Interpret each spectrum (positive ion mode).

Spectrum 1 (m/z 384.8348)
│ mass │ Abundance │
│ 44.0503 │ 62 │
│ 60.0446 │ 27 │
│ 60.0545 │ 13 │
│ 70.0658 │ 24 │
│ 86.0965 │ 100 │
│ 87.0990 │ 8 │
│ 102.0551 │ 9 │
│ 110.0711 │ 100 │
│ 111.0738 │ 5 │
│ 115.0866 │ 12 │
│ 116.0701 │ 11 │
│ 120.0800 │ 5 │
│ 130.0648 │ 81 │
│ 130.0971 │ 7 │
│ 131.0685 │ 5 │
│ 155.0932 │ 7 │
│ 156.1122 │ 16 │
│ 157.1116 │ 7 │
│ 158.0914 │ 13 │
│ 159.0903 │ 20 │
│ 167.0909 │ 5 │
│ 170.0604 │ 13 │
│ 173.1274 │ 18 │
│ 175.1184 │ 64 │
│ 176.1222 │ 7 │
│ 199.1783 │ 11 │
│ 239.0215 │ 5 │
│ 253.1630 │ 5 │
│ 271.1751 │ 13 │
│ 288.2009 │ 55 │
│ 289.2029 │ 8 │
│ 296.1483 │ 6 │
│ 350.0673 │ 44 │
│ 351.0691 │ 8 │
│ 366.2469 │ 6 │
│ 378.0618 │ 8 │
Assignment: Low-mass fragments fit 130.0648 C9H8N+, 86.0965 C5H12N+, 70.0658 C4H8N+, 60.0446 C2H6NO+, 44.0503 C2H6N+. Commonly read as 130.0648 (indole methylene), 86.0965 (leucine or isoleucine immonium), 70.0658 (proline immonium), though other structures fit. No formula scored well. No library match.

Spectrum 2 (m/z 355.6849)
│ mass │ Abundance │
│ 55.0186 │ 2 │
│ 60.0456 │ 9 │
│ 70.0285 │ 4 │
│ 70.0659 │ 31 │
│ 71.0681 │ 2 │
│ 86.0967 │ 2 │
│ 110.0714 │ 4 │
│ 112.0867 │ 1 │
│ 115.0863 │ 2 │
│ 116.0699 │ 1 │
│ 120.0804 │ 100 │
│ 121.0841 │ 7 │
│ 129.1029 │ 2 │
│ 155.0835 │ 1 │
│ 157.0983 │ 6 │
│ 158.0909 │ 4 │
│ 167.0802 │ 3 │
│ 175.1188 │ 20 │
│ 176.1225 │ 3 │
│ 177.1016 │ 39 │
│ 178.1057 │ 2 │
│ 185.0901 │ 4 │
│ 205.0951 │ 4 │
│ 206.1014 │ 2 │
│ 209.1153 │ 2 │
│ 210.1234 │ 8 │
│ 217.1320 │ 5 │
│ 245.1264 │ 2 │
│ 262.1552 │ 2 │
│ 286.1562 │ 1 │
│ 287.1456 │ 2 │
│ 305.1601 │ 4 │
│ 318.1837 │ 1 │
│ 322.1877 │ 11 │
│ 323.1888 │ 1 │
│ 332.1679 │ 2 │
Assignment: Low-mass fragments fit 120.0804 C8H10N+, 70.0659 C4H8N+. Commonly read as 120.0804 (phenylalanine immonium), 70.0659 (proline immonium), though other structures fit. No formula scored well. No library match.

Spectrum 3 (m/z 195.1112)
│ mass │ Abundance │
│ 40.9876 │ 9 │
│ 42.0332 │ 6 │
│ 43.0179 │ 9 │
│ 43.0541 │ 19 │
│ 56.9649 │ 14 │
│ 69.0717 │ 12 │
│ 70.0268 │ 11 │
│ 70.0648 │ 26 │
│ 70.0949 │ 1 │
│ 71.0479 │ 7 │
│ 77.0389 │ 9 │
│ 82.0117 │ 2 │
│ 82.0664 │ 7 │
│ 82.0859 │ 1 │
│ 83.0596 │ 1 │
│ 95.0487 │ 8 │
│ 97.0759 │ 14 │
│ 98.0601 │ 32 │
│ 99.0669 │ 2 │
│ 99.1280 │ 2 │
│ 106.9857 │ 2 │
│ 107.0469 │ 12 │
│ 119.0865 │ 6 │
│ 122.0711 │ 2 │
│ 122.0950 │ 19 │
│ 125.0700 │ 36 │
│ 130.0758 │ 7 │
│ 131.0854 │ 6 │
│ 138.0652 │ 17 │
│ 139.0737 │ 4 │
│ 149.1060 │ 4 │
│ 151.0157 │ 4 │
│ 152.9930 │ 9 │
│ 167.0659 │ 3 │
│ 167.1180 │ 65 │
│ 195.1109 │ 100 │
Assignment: Ion formula probably C10H15N2O2+. The call may need more than this one scan. Confidence 0.81.
Chance of each structure for C10H14N2O2 [M+H]+: O=C1C2CCCN2C(=O)C2CCCN12 (0.33) | C=CCC1NC(=O)C2CCCN2C1=O (0.07) | none of these (0.60)

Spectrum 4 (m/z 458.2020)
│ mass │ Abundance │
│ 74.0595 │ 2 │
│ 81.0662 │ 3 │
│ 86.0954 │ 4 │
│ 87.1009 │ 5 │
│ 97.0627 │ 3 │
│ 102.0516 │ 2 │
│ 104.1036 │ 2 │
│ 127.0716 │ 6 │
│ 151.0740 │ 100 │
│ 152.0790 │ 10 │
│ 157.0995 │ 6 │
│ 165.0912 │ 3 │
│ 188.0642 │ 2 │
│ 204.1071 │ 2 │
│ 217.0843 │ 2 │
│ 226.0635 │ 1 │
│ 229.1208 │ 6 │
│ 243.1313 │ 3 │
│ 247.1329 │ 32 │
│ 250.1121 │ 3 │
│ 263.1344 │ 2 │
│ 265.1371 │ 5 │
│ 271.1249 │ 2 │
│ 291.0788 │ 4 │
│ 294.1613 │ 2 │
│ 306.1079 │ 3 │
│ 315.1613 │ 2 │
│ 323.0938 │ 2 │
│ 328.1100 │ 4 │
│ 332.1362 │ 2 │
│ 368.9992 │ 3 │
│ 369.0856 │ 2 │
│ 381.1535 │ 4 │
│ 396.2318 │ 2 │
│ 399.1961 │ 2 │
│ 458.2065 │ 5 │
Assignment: Ion formula probably C21H32NO10+. The call may need more than this one scan. Confidence 0.53.
Chance of each structure for C21H28O10 [M+NH4]+: gamma-CEHC glucuronide, Cc1c(OC2OC(C(=O)O)C(O)C(O)C2O)cc2c(c1C)OC(C)(CCC(=O)O)CC2 (0.10) | none of these (0.90)

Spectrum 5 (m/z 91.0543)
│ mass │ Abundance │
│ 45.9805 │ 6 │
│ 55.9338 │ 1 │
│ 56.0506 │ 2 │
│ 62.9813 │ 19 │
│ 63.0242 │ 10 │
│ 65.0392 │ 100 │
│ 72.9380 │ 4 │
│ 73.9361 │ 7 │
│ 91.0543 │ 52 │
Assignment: Low-mass fragments fit 65.0392 C5H5+. Tentative formulas, best first: C7H7+, score 0.85. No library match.

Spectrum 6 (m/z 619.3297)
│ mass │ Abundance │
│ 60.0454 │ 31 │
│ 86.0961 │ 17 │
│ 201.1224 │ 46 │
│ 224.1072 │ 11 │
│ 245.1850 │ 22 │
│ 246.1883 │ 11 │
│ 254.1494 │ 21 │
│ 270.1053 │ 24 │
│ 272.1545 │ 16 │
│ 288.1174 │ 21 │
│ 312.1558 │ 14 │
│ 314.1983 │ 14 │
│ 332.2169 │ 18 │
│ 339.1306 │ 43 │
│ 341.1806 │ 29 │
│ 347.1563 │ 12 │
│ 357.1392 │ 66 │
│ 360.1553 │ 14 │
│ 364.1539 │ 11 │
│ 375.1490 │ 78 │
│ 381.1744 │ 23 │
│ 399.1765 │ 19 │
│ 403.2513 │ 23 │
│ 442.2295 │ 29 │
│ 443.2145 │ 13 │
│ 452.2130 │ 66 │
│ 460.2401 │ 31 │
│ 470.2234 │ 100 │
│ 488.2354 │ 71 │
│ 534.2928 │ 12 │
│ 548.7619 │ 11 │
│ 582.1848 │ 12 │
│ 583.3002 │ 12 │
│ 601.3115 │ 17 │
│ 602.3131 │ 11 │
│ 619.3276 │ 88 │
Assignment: Low-mass fragments fit 86.0961 C5H12N+, 60.0454 C2H6NO+. Commonly read as 86.0961 (leucine or isoleucine immonium), though other structures fit. No formula scored well. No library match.

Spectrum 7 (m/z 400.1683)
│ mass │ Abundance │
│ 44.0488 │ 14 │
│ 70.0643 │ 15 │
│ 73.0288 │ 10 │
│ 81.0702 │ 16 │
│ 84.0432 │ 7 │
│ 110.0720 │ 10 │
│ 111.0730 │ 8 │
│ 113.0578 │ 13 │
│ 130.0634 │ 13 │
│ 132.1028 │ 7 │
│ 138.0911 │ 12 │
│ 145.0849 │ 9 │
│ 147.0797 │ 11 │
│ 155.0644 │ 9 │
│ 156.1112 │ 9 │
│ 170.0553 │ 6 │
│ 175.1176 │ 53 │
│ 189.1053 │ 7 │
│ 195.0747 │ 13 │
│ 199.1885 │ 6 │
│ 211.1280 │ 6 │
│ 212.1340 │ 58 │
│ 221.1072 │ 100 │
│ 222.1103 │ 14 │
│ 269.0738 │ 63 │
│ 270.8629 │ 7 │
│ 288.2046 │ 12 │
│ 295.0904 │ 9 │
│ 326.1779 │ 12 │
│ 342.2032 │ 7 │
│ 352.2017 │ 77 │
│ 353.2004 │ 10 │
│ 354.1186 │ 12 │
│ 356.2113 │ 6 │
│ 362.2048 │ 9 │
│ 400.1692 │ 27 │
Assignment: Assigned ions: 352.2017 C21H26N3O2+, 269.0738 C15H13N2OS+, 221.1072 C15H13N2+, 81.0702 C6H9+, 70.0643 C4H8N+, 44.0488 C2H6N+. [M+H]+ of C21H25N3O3S, probably Quetiapine Sulfoxide, [O-][S+]1c2ccccc2N=C(N2CCN(CCOCCO)CC2)c2ccccc21. Confidence 0.84.
Chance of each structure for C21H25N3O3S [M+H]+: Quetiapine Sulfoxide, [O-][S+]1c2ccccc2N=C(N2CCN(CCOCCO)CC2)c2ccccc21 (0.84) | none of these (0.16)

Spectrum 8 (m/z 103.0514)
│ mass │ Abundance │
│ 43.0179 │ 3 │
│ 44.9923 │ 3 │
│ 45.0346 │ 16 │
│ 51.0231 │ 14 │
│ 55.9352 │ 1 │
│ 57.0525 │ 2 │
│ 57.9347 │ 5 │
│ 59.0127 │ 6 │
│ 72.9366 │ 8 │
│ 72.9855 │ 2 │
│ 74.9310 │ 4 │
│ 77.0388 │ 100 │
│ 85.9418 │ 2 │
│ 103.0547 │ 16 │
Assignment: Fragment formulas: 77.0388 C6H5+, 51.0231 C4H3+. Ion formula probably C8H7+. Confidence 0.69.

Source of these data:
Organism: Homo sapiens
Mass spectrometer: 6545 Q-TOF LC/MS
Study: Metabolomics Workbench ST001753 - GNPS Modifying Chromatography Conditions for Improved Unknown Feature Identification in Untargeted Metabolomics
